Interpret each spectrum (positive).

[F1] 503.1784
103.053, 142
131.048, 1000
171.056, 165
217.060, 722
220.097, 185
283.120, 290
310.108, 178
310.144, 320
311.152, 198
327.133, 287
Ion C28H27N2O7+, likely [M+H]+ of C28H26N2O7; structure open. Retention time: 7.4 min.
Peaks:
  311.152 C22H19N2+
  310.144 C19H20NO3+
  283.120 C20H15N2+
  220.097 C12H14NO3+
  217.060 C11H9N2O3+
  171.056 C10H7N2O+
  131.048 C9H7O+
  103.053 C8H7+

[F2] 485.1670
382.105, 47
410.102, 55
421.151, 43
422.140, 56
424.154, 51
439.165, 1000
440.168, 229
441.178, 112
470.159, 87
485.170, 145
Ion C28H25N2O6+, likely [M+H]+ of C28H24N2O6; structure open. Retention time: 7.4 min.
Peaks:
  485.170 C28H25N2O6+ precursor
  441.178 C27H25N2O4+
  439.165 C27H23N2O4+
  424.154 C27H22NO4+
  422.140 C27H20NO4+
  421.151 C27H21N2O3+
  410.102 C25H16NO5+
  382.105 C24H16NO4+

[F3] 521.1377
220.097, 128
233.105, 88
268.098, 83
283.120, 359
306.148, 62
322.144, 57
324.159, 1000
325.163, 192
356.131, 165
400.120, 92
Candidate ion formulas, none certain: C23H25N2O12+ 0.13. Retention time: 7.5 min.

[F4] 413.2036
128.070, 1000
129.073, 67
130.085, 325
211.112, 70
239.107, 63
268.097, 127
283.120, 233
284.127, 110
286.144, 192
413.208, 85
Candidate ion formulas, none certain: C23H29N2O5+ 0.79; C20H33N2O5S+ 0.08. If right, neutral C23H28N2O5, [M+H]+. If C23H29N2O5+: main product ions: 286.144 C17H20NO3+, 284.127 C17H18NO3+, 283.120 C20H15N2+, 268.097 C16H14NO3+, 239.107 C16H15O2+, 211.112 C15H15O+, 130.085 C6H12NO2+, 128.070 C6H10NO2+. Retention time: 7.5 min.

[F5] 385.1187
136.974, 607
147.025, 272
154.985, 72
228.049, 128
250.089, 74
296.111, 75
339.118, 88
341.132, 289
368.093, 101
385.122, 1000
Tentative composition C20H21N2O4S+. Retention time: 7.6 min.
Peaks:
  385.122 C20H21N2O4S+ precursor
  368.093 C20H18NO4S+
  341.132 C19H21N2O2S+
  339.118 C19H19N2O2S+
  296.111 C18H18NOS+
  250.089 C13H16NO2S+
  228.049 C13H10NOS+
  147.025 C9H7S+

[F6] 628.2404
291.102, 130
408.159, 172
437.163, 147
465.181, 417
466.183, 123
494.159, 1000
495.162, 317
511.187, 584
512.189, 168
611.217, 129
Candidate ion formulas, none certain: C25H42NO17+ 0.48. Precursor loses NH3 to 611.217. Retention time: 8.1 min.

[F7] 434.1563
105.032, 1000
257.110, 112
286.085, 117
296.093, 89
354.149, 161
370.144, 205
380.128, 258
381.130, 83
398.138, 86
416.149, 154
Ion C25H24NO6+, likely [M+H]+ of C25H23NO6; structure open. Retention time: 8.2 min.
Peaks:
  416.149 C25H22NO5+
  398.138 C25H20NO4+
  380.128 C25H18NO3+
  370.144 C24H20NO3+
  354.149 C24H20NO2+
  296.093 C17H14NO4+
  286.085 C19H12NO2+
  105.032 C7H5O+

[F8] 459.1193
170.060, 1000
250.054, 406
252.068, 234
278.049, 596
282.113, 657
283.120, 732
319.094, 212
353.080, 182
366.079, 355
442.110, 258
Candidate ion formulas, none certain: C18H23N2O12+ 0.21; C22H23N2O7S+ 0.21. Retention time: 8.8 min.

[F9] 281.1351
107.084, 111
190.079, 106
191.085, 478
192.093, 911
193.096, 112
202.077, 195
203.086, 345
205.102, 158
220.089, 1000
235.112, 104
Candidate ion formulas, none certain: C16H17N4O+ 0.11. Retention time: 9.1 min.

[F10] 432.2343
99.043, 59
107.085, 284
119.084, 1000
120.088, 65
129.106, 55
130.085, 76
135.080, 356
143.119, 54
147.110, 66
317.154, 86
Tentative composition C24H34NO6+. Retention time: 9.1 min.
Peaks:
  317.154 C22H21O2+
  135.080 C9H11O+
  130.085 C6H12NO2+
  119.084 C9H11+
  107.085 C8H11+
  99.043 C5H7O2+

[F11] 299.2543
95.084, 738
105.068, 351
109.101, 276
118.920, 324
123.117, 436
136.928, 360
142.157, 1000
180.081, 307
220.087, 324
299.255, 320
Tentative composition C18H35O3+. A better scan would help confirm this. Some main peaks are unassigned, so the spectrum may be mixed. Retention time: 9.7 min.

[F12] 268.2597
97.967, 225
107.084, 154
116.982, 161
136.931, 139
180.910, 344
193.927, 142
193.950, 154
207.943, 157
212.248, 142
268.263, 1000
No confident match or formula. Retention time: 9.8 min.

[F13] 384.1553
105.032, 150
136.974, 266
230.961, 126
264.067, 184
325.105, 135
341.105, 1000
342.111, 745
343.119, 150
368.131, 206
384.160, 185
Candidate ion formulas, none certain: C25H22NO3+ 0.28. Precursor loses C3H6 to 342.111. Retention time: 9.9 min.

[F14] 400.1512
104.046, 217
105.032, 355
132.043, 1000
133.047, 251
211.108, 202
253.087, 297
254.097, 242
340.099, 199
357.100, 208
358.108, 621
Candidate ion formulas, none certain: C25H22NO4+ 0.44. Precursor loses C3H6 to 358.108, C6H10O4 to 254.097. Retention time: 9.9 min.

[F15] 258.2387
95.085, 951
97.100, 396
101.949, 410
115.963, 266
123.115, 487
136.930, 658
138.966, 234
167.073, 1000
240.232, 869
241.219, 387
Tentative composition C15H32NO2+. A better scan would help confirm this. Some main peaks are unassigned, so the spectrum may be mixed. Retention time: 9.9 min.

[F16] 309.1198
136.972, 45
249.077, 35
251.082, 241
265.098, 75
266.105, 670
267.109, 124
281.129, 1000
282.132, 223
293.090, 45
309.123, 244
Candidate ion formulas, none certain: C18H17N2O3+ 0.20. Retention time: 10.0 min.

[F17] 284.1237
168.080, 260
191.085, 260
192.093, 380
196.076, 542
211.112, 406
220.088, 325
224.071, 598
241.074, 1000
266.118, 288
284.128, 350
Likely calcium adduct ion: CaC11H25O4Na+. Retention time: 10.1 min.

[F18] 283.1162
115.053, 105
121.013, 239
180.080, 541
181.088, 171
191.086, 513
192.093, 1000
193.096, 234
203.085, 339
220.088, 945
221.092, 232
Likely calcium adduct ion: CaC11H24O4Na+. Retention time: 10.9 min.

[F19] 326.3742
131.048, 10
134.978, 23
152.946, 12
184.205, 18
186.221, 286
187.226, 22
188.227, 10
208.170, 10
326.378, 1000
[M]+ of C22H48N; probably Didecyl-dimethylammonium, CCCCCCCCCC[N+](C)(C)CCCCCCCCCC or a near isomer. Likely class: Organonitrogen compounds. Retention time: 11.0 min.
Peaks:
  326.378 C22H48N+ precursor
  186.221 C12H28N+
  184.205 C12H26N+
Candidates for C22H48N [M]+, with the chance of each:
  Didecyl-dimethylammonium, CCCCCCCCCC[N+](C)(C)CCCCCCCCCC, p=0.39
  not listed, p=0.61

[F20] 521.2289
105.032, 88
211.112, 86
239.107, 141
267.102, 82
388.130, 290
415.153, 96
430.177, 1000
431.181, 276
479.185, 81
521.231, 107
Candidate ion formulas, none certain: C34H33O5+ 0.11. Retention time: 11.1 min.

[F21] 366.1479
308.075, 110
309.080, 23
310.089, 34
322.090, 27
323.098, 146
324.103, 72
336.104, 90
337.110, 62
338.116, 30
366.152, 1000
Candidate ion formulas, none certain: C22H24NO2S+ 0.13. Retention time: 11.5 min.

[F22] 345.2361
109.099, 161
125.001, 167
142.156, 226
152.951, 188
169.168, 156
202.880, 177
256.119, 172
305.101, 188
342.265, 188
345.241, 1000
Composition C20H34NaO3+; not identified further. Another ion of the same compound would help confirm this. Some main peaks are unassigned, so the spectrum may be mixed. Retention time: 11.7 min.

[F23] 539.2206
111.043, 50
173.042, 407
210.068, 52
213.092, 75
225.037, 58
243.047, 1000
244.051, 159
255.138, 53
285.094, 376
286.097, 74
Tentative composition C34H35O4S+. Retention time: 11.9 min.
Peaks:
  285.094 C17H17O2S+
  243.047 C14H11O2S+
  225.037 C14H9OS+
  173.042 C11H9S+
  111.043 C6H7O2+

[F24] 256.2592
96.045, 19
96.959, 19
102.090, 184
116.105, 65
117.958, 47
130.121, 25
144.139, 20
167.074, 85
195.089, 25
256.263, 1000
Tentative composition C16H34NO+. A better scan would help confirm this. Retention time: 12.0 min.
Peaks:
  256.263 C16H34NO+ precursor
  144.139 C8H18NO+
  130.121 C7H16NO+
  116.105 C6H14NO+
  102.090 C5H12NO+
Candidates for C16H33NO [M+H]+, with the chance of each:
  N,N-dimethyltetradecanamide, CCCCCCCCCCCCCC(=O)N(C)C, p=0.13
  not listed, p=0.87

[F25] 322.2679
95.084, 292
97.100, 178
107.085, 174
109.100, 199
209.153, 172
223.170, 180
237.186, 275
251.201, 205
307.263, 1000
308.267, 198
Tentative composition C20H36NO2+. Retention time: 12.0 min.
Peaks:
  251.201 C16H27O2+
  237.186 C15H25O2+
  223.170 C14H23O2+
  209.153 C13H21O2+
  109.100 C8H13+
  107.085 C8H11+
  97.100 C7H13+
  95.084 C7H11+

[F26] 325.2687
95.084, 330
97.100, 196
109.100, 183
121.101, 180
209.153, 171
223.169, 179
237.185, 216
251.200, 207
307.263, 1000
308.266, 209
Tentative composition C20H37O3+. Retention time: 12.1 min.
Peaks:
  307.263 C20H35O2+
  251.200 C16H27O2+
  237.185 C15H25O2+
  223.169 C14H23O2+
  209.153 C13H21O2+
  121.101 C9H13+
  109.100 C8H13+
  97.100 C7H13+
  95.084 C7H11+

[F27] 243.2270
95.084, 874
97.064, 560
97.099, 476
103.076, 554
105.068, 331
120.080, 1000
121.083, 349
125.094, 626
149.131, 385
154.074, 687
By mass alone: 97.099 C7H13+. Retention time: 12.8 min.

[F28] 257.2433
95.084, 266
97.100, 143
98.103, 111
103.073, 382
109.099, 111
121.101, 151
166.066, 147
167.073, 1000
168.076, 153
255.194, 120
Not annotated. Retention time: 13.4 min.

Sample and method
Organism: Photorhabdus or Xenorhabdus
Mass spectrometer: impact
Preparation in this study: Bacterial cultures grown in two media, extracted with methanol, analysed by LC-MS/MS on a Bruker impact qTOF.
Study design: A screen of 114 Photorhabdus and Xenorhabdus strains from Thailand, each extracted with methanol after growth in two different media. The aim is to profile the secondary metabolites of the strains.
Sample: material: bacterial culture extract; method: Bruker impact qTOF LC-MS/MS; extract: methanol
Study: PhotoXeno Thai screen
